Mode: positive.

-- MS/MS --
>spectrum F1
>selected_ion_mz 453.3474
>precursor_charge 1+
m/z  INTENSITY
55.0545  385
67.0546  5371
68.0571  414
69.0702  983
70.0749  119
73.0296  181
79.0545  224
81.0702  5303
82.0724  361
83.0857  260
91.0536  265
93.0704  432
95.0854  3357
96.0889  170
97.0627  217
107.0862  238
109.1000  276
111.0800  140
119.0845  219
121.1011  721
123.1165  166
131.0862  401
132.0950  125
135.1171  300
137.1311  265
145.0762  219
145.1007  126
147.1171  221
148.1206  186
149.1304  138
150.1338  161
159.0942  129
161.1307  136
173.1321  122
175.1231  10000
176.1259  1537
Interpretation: Best ion formula, uncertain: C29H45N2O2+. This scan alone may not settle the call. (p = 0.80). Eluted at 8.5 min.

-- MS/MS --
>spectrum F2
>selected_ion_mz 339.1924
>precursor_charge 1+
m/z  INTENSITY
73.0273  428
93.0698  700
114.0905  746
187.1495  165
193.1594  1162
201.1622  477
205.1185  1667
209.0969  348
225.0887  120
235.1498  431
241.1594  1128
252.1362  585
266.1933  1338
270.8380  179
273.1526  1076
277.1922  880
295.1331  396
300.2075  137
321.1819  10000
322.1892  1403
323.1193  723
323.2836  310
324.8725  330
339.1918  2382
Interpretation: Likely formula C20H28O3 ([M+Na]+, ion C20H28NaO3+). This scan alone may not settle the call. (p = 0.83). Eluted at 8.5 min.
Ranked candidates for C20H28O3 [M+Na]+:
31% CC(C)(O)c1ccc2c(c1)CCC1C(C)(C(=O)O)CCCC21C
8% CC(C)c1ccc2c(c1)C(O)CC1C(C)(C(=O)O)CCCC21C
61% not listed

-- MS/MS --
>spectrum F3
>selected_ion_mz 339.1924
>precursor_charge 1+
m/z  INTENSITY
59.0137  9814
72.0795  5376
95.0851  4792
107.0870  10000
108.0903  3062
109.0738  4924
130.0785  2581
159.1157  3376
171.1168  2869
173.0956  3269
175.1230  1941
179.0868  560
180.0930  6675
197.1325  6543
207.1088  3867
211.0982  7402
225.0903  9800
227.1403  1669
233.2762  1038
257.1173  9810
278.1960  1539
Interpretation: Best ion formula, uncertain: C20H28NaO3+. This scan alone may not settle the call. Eluted at 8.5 min.

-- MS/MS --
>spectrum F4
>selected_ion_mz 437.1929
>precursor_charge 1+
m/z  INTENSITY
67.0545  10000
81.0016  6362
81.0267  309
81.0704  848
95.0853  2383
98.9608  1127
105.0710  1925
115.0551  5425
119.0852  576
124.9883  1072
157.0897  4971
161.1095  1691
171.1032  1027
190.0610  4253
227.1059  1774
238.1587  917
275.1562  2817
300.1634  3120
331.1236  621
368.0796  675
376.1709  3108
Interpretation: Best ion formula, uncertain: C24H30NaO6+. This scan alone may not settle the call. Eluted at 8.5 min.

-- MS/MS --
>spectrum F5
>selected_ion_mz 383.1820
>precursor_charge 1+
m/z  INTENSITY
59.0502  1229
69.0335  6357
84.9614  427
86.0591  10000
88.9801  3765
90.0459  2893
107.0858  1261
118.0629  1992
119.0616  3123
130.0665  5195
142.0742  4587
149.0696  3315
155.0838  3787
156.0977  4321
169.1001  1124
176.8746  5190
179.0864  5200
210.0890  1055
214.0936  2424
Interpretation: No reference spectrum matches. Formula: undetermined. By mass alone: 107.0858 C8H11+, 69.0335 C4H5O+. Eluted at 8.5 min.

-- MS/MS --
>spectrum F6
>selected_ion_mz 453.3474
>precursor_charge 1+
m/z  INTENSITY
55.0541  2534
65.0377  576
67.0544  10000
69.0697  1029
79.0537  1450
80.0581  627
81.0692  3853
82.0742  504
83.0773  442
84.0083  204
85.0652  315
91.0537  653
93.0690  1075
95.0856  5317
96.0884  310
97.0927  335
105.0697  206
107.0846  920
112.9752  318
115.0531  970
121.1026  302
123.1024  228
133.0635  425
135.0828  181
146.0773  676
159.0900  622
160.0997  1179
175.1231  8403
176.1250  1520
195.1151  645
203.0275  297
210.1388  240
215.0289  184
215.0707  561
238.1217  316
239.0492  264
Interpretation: Best ion formula, uncertain: C29H45N2O2+. This scan alone may not settle the call. (p = 0.80). Eluted at 8.5 min.

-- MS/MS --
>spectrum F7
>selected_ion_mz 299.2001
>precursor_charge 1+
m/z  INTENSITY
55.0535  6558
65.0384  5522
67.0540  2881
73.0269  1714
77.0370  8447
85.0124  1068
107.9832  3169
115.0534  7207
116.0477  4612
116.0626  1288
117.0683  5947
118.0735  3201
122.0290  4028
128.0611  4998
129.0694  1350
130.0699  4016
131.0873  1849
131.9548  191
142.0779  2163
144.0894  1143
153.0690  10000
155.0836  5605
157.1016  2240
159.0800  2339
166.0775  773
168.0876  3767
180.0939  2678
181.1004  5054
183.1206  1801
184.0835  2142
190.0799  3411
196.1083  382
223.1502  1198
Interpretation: Best ion formula, uncertain: C20H27O2+. Some main peaks are unassigned, so the spectrum may be mixed. Eluted at 8.5 min.

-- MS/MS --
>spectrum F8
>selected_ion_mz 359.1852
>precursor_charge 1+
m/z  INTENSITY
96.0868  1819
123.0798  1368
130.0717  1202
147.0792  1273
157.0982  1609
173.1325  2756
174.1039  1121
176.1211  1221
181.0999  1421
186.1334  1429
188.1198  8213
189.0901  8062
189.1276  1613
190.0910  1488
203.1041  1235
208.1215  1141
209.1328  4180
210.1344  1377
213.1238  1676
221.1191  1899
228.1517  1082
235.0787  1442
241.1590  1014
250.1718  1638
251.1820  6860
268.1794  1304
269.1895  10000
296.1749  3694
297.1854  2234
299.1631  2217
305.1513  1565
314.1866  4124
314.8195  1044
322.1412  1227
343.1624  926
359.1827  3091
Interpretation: Best ion formula, uncertain: C21H27O5+. (p = 0.57). Eluted at 8.5 min.

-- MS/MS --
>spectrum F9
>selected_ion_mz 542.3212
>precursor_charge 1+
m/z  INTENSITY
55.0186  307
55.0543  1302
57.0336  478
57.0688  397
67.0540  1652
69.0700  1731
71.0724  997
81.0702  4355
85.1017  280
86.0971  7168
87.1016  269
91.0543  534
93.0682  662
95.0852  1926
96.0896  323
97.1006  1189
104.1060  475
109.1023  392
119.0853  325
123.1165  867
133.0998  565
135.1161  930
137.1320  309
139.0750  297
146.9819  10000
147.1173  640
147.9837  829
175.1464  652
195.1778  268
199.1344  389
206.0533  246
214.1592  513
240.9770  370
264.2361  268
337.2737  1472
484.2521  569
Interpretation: Probably LPC 18:2, C26H50NO7P, as [M+Na]+. (p = 0.80). Eluted at 8.5 min.

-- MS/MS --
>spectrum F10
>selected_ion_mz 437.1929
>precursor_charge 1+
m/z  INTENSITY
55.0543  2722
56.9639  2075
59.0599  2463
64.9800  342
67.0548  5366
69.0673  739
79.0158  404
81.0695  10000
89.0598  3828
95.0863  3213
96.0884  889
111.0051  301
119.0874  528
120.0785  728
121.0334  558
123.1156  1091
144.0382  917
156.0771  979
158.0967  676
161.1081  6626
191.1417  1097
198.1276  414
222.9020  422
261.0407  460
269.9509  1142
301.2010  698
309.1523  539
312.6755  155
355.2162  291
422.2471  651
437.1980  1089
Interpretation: Best ion formula, uncertain: C24H30NaO6+. This scan alone may not settle the call. (p = 0.70). Eluted at 8.5 min.
Ranked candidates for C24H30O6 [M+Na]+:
28% Eplerenone, COC(=O)C1CC2=CC(=O)CCC2(C)C23OC2CC2(C)C(CCC24CCC(=O)O4)C13
72% not listed

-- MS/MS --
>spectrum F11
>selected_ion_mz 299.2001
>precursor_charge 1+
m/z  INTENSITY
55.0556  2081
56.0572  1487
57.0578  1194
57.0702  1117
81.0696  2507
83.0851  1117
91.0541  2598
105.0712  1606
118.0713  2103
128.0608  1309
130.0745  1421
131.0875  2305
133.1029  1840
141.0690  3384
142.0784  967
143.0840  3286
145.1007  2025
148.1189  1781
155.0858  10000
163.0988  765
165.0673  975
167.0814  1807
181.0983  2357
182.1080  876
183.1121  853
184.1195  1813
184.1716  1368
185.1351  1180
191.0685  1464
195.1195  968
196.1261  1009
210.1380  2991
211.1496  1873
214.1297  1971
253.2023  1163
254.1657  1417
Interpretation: Ion formula C20H27O2+; adduct and structure open. Eluted at 8.5 min.

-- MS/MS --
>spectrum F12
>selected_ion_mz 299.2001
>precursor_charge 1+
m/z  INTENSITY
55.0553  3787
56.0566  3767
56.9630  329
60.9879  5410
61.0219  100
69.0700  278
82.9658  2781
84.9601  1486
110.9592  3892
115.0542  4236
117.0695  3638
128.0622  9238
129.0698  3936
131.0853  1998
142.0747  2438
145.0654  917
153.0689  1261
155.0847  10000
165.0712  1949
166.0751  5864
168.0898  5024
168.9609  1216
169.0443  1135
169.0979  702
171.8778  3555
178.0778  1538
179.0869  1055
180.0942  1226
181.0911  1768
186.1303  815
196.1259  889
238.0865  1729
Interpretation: Ion formula C20H27O2+; adduct and structure open. Some main peaks are unassigned, so the spectrum may be mixed. Eluted at 8.5 min.

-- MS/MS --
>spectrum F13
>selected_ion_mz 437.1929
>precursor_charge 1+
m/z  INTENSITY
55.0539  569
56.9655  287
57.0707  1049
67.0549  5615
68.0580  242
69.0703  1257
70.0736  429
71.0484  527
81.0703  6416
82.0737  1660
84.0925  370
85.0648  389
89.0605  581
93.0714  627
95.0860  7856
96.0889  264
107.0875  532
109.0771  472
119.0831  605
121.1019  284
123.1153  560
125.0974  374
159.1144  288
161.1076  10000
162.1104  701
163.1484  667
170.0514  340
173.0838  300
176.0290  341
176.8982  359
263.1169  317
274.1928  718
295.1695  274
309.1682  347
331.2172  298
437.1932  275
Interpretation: Best ion formula, uncertain: C24H30NaO6+. This scan alone may not settle the call. (p = 0.70). Eluted at 8.5 min.
Ranked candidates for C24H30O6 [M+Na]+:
28% Eplerenone, COC(=O)C1CC2=CC(=O)CCC2(C)C23OC2CC2(C)C(CCC24CCC(=O)O4)C13
72% not listed

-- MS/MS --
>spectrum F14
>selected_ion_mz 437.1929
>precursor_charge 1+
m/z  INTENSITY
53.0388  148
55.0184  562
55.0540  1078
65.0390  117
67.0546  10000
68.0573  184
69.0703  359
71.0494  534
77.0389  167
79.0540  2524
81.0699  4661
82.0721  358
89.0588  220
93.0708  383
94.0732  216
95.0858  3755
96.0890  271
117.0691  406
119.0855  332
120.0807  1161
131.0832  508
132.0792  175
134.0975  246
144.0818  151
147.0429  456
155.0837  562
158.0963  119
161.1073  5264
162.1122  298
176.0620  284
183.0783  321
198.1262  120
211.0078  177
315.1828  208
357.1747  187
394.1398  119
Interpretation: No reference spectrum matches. Formula: undetermined. By mass alone: 161.1073 C10H13N2+, 120.0807 C8H10N+, 95.0858 C7H11+, 81.0699 C6H9+, 79.0540 C6H7+. Eluted at 8.5 min.

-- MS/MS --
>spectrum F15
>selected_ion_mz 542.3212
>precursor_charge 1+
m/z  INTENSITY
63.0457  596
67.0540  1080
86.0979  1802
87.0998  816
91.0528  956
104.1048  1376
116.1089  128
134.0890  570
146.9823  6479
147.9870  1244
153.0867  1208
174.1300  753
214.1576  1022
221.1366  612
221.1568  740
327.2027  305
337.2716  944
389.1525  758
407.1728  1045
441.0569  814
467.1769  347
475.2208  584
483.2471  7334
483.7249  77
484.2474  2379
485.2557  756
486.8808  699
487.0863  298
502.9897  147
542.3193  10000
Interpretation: Tentatively the lipid LPC 18:2 (C26H50NO7P, [M+Na]+). (p = 0.57). Eluted at 8.6 min.

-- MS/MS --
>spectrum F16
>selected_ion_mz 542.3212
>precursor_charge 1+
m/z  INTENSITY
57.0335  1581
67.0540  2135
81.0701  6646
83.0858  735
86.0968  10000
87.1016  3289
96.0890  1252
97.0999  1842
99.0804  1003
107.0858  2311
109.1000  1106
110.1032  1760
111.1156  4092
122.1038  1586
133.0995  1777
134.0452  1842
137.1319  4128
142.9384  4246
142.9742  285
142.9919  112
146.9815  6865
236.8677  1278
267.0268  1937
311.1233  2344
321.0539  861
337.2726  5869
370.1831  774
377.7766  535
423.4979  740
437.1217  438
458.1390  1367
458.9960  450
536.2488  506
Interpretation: Tentatively the lipid LPC 18:2 (C26H50NO7P, [M+Na]+). This scan alone may not settle the call. (p = 0.53). Eluted at 8.6 min.

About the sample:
Organism or sample type: Tolypocladium inflatum
Acquired on: 6545 Q-TOF LC/MS
Preparation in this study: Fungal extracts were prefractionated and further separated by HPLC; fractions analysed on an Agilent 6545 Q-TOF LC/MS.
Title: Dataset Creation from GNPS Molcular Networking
Tags: fungi, peptaibols, peptaibiotics, tolypocladamide
